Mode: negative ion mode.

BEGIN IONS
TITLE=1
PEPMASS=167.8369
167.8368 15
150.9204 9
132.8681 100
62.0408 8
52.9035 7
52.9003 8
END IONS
Reads as inorganic or metal-containing ion. (p = 0.65). Elutes at 19.0 min. Energy setting: 77.

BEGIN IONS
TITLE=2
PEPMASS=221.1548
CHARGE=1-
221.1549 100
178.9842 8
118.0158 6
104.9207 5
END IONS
Tentative composition C14H21O2-. May be an in-source fragment. Elutes at 19.0 min. Energy setting: 77.

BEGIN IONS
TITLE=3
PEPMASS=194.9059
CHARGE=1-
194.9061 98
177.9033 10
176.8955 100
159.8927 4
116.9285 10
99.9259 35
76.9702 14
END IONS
Reads as inorganic or metal-containing ion. (p = 0.80). Elutes at 19.0 min. Energy setting: 77.

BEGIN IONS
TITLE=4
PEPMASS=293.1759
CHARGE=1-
293.1786 4 precursor
236.1057 57 C13H16O4-•
221.1550 100 C14H21O2- loss of C3H4O2
220.1746 3
220.1471 58 C14H20O2-•
192.1163 8
96.9603 4
71.0140 3
END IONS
Likely CC(C)(C)C1=CC(O)(CCC(=O)O)C=C(C(C)(C)C)C1=O or a close isomer (C17H26O4, [M-H]-). Likely class: Prenol lipids. (p = 0.80). Elutes at 19.0 min. Energy setting: 77.
Ranked candidates for C17H26O4 [M-H]-: CC(C)(C)C1=CC(O)(CCC(=O)O)C=C(C(C)(C)C)C1=O: 0.43 | something else: 0.57

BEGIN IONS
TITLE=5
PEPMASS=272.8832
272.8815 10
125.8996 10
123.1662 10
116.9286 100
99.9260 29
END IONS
Reads as inorganic or metal-containing ion. A better scan would help confirm this. (p = 0.78). Elutes at 19.0 min. Energy setting: 77.

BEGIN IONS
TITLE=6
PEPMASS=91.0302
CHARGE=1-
91.0307 100 precursor
68.9645 16
50.0038 36 C3N- loss of C2H3N
42.9825 14
END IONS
C5H3N2-; most likely C5H4N2 as [M-H]-. No structure assigned. (p = 0.83). Elutes at 19.0 min. Energy setting: 77.
Ranked candidates for C5H4N2 [M-H]-: Pyrrole-2-carbonitrile, N#Cc1ccc[nH]1: 0.37 | 1H-pyrrole-3-carbonitrile, N#Cc1cc[nH]c1: 0.06 | something else: 0.57

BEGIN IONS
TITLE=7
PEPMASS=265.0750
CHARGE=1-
239.2438 6
99.8569 5
96.9599 28 HO4S- loss of C10H16O2
85.0294 8 C4H5O2- loss of C6H12O4S
79.9574 11
59.0139 100 C2H3O2-
END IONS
The ion is C10H17O6S-. A better scan would help confirm this. (p = 0.93). Elutes at 19.0 min. Energy setting: 77.

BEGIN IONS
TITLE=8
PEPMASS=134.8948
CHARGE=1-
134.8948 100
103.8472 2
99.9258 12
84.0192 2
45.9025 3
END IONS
Reads as inorganic or metal-containing ion. A better scan would help confirm this. (p = 0.78). Elutes at 19.0 min. Energy setting: 77.

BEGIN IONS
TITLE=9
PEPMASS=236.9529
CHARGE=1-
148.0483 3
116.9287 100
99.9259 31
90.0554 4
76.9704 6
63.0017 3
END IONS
Reads as inorganic or metal-containing ion. A better scan would help confirm this. (p = 0.78). Elutes at 19.0 min. Energy setting: 77.

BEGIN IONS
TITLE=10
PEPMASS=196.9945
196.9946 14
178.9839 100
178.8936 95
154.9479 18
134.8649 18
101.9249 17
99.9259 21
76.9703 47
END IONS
Reads as inorganic or metal-containing ion. (p = 0.80) The spectrum may be mixed. Elutes at 19.0 min. Energy setting: 77.

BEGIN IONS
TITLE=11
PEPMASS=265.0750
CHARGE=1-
96.9601 45 HO4S- loss of C10H16O2
85.0297 10 C4H5O2- loss of C6H12O4S
79.9575 14
59.0139 100 C2H3O2-
END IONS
The ion is C10H17O6S-. A better scan would help confirm this. (p = 0.93). Elutes at 19.0 min. Energy setting: 77.

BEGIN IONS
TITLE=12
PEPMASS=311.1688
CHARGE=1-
311.1691 100 precursor
183.0124 28 C8H7O3S- loss of C9H20
164.1932 8
79.9573 25
70.8805 8
END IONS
Likely C11-LAS, CCCCCCC(CCCC)c1ccc(S(=O)(=O)O)cc1 or a close isomer (C17H28O3S, [M-H]-). Likely class: Benzene and substituted derivatives. (p = 0.81). Elutes at 19.0 min. Energy setting: 77.
Ranked candidates for C17H28O3S [M-H]-: C11-LAS, CCCCCCC(CCCC)c1ccc(S(=O)(=O)O)cc1: 0.08 | 4-undecan-3-ylbenzenesulfonic acid, CCCCCCCCC(CC)c1ccc(S(=O)(=O)O)cc1: 0.04 | 4-undecylbenzenesulfonic acid, CCCCCCCCCCCc1ccc(S(=O)(=O)O)cc1: 0.03 | something else: 0.85

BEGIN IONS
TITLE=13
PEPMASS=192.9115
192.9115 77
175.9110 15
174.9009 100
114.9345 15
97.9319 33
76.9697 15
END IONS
Reads as inorganic or metal-containing ion. A better scan would help confirm this. (p = 0.78). Elutes at 19.0 min. Energy setting: 77.

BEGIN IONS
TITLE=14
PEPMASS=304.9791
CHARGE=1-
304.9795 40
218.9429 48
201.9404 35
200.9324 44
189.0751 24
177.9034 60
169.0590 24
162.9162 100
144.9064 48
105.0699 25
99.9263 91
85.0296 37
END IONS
Reads as inorganic or metal-containing ion. (p = 0.80). Elutes at 19.0 min. Energy setting: 77.

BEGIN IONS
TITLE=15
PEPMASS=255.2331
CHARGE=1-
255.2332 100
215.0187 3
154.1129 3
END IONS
The ion is C16H31O2-. A better scan would help confirm this. Elutes at 19.0 min. Energy setting: 77.

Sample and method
Instrument: Thermo Orbitrap Exploris 240
Sample: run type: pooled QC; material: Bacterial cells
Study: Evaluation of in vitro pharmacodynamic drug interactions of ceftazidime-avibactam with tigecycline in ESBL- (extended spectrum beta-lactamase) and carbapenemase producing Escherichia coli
